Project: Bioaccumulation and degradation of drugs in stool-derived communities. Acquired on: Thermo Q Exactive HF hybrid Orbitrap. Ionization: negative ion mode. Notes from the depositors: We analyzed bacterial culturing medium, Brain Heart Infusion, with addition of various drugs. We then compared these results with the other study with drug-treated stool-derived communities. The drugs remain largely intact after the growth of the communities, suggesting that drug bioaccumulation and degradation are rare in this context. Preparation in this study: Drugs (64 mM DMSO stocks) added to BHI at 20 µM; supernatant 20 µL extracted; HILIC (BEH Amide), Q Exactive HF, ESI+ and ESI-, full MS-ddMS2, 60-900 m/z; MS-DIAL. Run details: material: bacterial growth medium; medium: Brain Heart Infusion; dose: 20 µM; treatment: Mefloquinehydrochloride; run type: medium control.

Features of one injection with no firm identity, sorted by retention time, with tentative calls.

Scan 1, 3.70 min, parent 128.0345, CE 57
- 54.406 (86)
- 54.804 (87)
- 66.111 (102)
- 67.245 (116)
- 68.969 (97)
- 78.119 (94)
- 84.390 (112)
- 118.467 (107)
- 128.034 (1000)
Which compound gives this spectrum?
Best ion formula, uncertain: C5H6NO3-. A better scan would help confirm this.

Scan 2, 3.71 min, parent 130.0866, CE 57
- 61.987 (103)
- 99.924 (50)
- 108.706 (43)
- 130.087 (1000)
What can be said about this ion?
Best ion formula, uncertain: C6H12NO2-. A better scan would help confirm this.

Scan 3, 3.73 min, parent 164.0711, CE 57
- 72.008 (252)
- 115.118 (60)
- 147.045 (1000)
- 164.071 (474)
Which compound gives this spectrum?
C9H10NO2-; most likely C9H11NO2 as [M-H]-. No structure assigned. (p = 0.81).
Annotated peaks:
164.071 C9H10NO2- precursor
147.045 C9H7O2- loss of NH3
72.008 C2H2NO2- loss of C7H8
Ranked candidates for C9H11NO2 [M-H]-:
Phenylalanine, NC(Cc1ccccc1)C(=O)O 0.30
not listed 0.70

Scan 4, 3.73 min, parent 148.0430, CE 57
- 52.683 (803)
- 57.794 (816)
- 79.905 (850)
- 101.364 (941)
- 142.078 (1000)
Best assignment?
Best ion formula, uncertain: C5H8NO4-. What was isolated is the M+2 isotope of that ion.

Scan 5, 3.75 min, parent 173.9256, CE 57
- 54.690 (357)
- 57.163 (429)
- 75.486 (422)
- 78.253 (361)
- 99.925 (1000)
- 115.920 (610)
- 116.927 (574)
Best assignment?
Reads as metal adduct ion. (p = 0.86)

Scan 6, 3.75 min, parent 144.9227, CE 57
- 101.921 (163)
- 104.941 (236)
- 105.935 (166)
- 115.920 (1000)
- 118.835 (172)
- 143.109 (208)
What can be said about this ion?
Reads as inorganic or metal-containing ion. (p = 0.65)

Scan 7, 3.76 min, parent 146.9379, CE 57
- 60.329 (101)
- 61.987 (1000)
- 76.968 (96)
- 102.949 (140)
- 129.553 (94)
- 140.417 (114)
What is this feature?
Reads as inorganic or metal-containing ion. A better scan would help confirm this. (p = 0.78) The spectrum may be mixed.

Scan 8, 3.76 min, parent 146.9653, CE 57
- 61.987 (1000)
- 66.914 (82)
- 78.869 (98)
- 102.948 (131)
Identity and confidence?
Reads as inorganic or metal-containing ion. (p = 0.65)

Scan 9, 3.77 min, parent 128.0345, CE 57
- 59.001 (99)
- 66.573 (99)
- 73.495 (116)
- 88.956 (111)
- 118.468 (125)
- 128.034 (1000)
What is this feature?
Best ion formula, uncertain: C5H6NO3-. A better scan would help confirm this.

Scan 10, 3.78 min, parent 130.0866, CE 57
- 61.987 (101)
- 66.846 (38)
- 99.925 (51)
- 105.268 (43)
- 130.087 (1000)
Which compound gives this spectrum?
Best ion formula, uncertain: C6H12NO2-. A better scan would help confirm this.

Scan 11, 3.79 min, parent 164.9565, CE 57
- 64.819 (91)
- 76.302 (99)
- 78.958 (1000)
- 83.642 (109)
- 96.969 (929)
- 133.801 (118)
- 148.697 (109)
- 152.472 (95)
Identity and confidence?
Best ion formula, uncertain: C2H3ClNaO5-. Another ion of the same compound would help confirm this. (p = 0.68).
Annotated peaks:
96.969 CH2ClO3- loss of CHNaO2
78.958 CClO2- loss of CH3NaO3

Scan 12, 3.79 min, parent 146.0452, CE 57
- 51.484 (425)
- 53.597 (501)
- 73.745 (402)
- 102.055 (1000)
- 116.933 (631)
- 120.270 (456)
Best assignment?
Ion formula C5H8NO4-; adduct and structure open. A better scan would help confirm this. Some main peaks are unassigned, so the spectrum may be mixed.

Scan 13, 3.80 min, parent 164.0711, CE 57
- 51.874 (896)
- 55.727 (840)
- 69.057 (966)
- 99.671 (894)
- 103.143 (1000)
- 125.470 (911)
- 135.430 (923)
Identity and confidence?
Ion formula C9H10NO2-; adduct and structure open. A better scan would help confirm this. Some main peaks are unassigned, so the spectrum may be mixed.
